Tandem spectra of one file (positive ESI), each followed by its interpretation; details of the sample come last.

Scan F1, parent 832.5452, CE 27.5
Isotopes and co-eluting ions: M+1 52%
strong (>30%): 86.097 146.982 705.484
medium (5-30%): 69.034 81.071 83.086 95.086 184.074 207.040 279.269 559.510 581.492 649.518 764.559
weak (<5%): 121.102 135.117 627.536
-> By mass alone: 95.086 C7H11+, 86.097 C5H12N+, 83.086 C6H11+, 81.071 C6H9+. Formula: undetermined. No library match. Observed at 10.9 min.

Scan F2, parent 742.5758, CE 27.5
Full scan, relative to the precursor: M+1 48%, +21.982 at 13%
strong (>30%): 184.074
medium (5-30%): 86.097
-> Likely the lipid PC O-34:3 (C42H80NO7P, [M+H]+). Confidence 0.86. Observed at 10.9 min.
Fragment ions: 86.097: C5H12N+ | 184.074: C5H15NO4P+

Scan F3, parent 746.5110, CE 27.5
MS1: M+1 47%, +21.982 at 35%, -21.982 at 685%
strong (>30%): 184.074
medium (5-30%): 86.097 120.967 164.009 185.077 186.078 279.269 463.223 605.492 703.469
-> Ion formula probably C41H74NNaO7P+. Class: Glycerophospholipids. Confidence 0.72. Observed at 10.9 min.
Fragment ions: 86.097: C5H12N+ | 164.009: C2H8NNaO4P+ | 279.269: C19H35O+ | 463.223: C23H37NaO6P+ | 605.492: C39H66NaO3+ | 703.469: C39H69NaO7P+ loss of C2H5N

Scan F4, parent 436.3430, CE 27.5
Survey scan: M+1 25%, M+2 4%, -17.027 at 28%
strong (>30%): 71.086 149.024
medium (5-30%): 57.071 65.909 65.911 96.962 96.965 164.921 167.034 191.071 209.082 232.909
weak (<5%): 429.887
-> [M+NH4]+ of C26H42O4; a weak lead is Diisononyl phthalate, CC(C)CCCCCCOC(=O)c1ccccc1C(=O)OCCCCCCC(C)C or something close to it. Class: Benzene and substituted derivatives. Confidence 0.66. Observed at 10.9 min.
Candidates for C26H42O4 [M+NH4]+, with the chance of each: Diisononyl phthalate, CC(C)CCCCCCOC(=O)c1ccccc1C(=O)OCCCCCCC(C)C: 26% | 3-O-pentadecyl 1-O-propyl benzene-1,3-dicarboxylate, CCCCCCCCCCCCCCCOC(=O)c1cccc(C(=O)OCCC)c1: 3% | Dinonyl phthalate, CCCCCCCCCOC(=O)c1ccccc1C(=O)OCCCCCCCCC: 3% | Octyl decyl phthalate, CCCCCCCCCCOC(=O)c1ccccc1C(=O)OCCCCCCCC: 3% | none of these: 65%
Fragment ions: 57.071: C4H9+ | 71.086: C5H11+ | 149.024: C8H5O3+ | 167.034: C8H7O4+ | 191.071: C11H11O3+ | 209.082: C11H13O4+

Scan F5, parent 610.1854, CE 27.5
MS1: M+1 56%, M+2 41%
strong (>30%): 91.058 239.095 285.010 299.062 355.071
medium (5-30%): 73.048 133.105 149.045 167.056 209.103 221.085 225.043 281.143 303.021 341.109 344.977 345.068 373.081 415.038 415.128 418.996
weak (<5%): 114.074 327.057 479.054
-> Likely siloxane background ion. Confidence 0.95. Observed at 10.9 min.

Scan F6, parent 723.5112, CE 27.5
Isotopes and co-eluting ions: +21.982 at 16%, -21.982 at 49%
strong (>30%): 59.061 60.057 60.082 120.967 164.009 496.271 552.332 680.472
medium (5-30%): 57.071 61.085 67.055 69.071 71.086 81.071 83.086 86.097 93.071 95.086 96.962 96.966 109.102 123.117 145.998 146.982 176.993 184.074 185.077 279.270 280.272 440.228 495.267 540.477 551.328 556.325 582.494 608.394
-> By mass alone: 123.117 C9H15+, 109.102 C8H13+, 81.071 C6H9+. Formula: undetermined. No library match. Observed at 10.9 min.

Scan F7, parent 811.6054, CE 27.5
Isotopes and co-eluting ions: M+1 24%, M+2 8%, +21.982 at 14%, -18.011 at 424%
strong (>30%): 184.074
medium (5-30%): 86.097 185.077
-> Likely the lipid PC 38:4 (C46H84NO8P, [M+H]+). What was isolated is the M+1 isotope of that ion. Confidence 0.88. Observed at 10.9 min.

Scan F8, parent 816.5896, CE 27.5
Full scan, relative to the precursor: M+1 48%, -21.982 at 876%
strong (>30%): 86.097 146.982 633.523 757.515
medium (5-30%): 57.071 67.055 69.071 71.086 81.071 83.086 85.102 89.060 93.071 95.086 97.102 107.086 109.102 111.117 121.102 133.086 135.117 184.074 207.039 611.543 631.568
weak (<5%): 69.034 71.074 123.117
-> By mass alone: 135.117 C10H15+, 133.086 C6H13O3+, 121.102 C9H13+, 111.117 C8H15+, 109.102 C8H13+, 107.086 C8H11+, 97.102 C7H13+, 95.086 C7H11+, 93.071 C7H9+, 89.060 C4H9O2+, 86.097 C5H12N+, 85.102 C6H13+, 83.086 C6H11+, 81.071 C6H9+. Formula: undetermined. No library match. Observed at 11.0 min.

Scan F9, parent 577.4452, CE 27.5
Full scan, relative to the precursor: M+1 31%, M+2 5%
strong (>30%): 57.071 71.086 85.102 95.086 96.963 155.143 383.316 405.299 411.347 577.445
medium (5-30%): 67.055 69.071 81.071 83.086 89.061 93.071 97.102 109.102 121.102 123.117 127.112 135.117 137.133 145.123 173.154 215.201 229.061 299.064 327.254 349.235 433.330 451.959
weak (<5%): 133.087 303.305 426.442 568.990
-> Ion formula probably C33H62NaO6+. Observed at 11.0 min.
Fragment ions: 57.071: C4H9+ | 67.055: C5H7+ | 69.071: C5H9+ | 71.086: C5H11+ | 81.071: C6H9+ | 83.086: C6H11+ | 85.102: C6H13+ | 93.071: C7H9+ | 95.086: C7H11+ | 97.102: C7H13+ | 109.102: C8H13+ | 121.102: C9H13+ | 123.117: C9H15+ | 127.112: C8H15O+ | 135.117: C10H15+ | 137.133: C10H17+ | 145.123: C8H17O2+ | 155.143: C10H19O+ | 173.154: C10H21O2+ | 215.201: C13H27O2+ | 327.254: C19H35O4+ | 349.235: C19H34NaO4+ | 383.316: C23H43O4+ | 405.299: C23H42NaO4+ | 411.347: C25H47O4+ | 433.330: C25H46NaO4+ | 577.445: C33H62NaO6+ (precursor)

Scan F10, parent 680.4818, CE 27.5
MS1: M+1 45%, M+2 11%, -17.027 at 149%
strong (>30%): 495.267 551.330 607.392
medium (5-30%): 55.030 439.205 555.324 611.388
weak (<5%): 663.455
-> [M+NH4]+ of C42H63O4P; a weak lead is Tris(2,4-di-tert-butylphenyl)phosphate, CC(C)(C)c1ccc(OP(=O)(Oc2ccc(C(C)(C)C)cc2C(C)(C)C)Oc2ccc(C(C)(C)C)cc2C(C)(C)C)c(C(C)(C)C)c1 or something close to it. Class: Organic phosphoric acids and derivatives. Confidence 0.64. Observed at 11.0 min.
Candidates for C42H63O4P [M+NH4]+, with the chance of each: Tris(2,4-di-tert-butylphenyl)phosphate, CC(C)(C)c1ccc(OP(=O)(Oc2ccc(C(C)(C)C)cc2C(C)(C)C)Oc2ccc(C(C)(C)C)cc2C(C)(C)C)c(C(C)(C)C)c1: 41% | none of these: 59%
Fragment ions: 439.205: C26H32O4P+ | 495.267: C30H40O4P+ | 551.330: C34H48O4P+ | 607.392: C38H56O4P+ loss of C4H11N | 663.455: C42H64O4P+ loss of NH3

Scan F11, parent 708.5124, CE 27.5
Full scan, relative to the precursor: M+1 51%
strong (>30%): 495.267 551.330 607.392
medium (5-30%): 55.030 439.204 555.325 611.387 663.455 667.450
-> By mass alone: 55.030 C2H3N2+. Candidate ion formulas, none certain: C46H66N3O3+ (score 0.09, explains 75%). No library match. Observed at 11.0 min.

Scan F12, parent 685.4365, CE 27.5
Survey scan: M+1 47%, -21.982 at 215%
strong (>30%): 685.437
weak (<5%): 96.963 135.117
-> [M+Na]+ of C42H63O4P, probably Tris(2,4-di-tert-butylphenyl)phosphate, CC(C)(C)c1ccc(OP(=O)(Oc2ccc(C(C)(C)C)cc2C(C)(C)C)Oc2ccc(C(C)(C)C)cc2C(C)(C)C)c(C(C)(C)C)c1. Another ion of the same compound would help confirm this. Confidence 0.74. Observed at 11.0 min.
Fragment ions: 135.117: C10H15+ | 685.437: C42H63NaO4P+ (precursor)

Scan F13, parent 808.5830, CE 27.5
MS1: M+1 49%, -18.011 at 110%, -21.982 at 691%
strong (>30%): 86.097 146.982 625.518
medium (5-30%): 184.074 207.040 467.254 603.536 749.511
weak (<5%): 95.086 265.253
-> Ion formula probably C44H84NNaO8P+. Confidence 0.77. Observed at 11.0 min.
Fragment ions: 86.097: C5H12N+ | 95.086: C7H11+ | 146.982: C2H5NaO4P+ | 207.040: C5H13NaO5P+ | 265.253: C18H33O+ | 467.254: C23H41NaO6P+ | 749.511: C41H75NaO8P+ loss of C3H9N

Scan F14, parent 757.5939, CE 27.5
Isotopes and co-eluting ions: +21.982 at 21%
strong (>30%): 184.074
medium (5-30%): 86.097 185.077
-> Ion formula probably C43H83NO7P+. Observed at 11.0 min.

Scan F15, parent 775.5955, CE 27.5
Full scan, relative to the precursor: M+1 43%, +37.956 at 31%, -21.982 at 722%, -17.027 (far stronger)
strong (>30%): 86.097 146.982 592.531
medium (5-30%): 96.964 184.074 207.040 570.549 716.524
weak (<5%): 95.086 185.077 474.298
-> Ion formula C42H84N2O8P+; adduct and structure open. Another ion of the same compound would help confirm this. Confidence 0.94. Observed at 11.0 min.
Fragment ions: 86.097: C5H12N+ | 95.086: C7H11+ | 184.074: C5H15NO4P+ | 207.040: C9H7N2O4+ | 570.549: C35H72NO4+ | 592.531: C37H70NO4+ | 716.524: C39H75NO8P+ loss of C3H9N

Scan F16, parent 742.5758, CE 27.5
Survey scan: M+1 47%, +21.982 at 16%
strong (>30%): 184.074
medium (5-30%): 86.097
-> Likely the lipid PC O-34:3 (C42H80NO7P, [M+H]+). Confidence 0.86. Observed at 11.1 min.
Fragment ions: 86.097: C5H12N+ | 184.074: C5H15NO4P+

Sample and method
Source: Homo sapiens
Mass spectrometer: Thermo Q Exactive Orbitrap
Preparation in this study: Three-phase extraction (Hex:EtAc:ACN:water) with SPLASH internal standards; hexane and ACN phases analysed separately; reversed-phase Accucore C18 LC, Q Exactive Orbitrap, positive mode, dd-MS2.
Clinical group: healthy
Extract: acetonitrile phase (polar lipids)
Material: adipose tissue
Run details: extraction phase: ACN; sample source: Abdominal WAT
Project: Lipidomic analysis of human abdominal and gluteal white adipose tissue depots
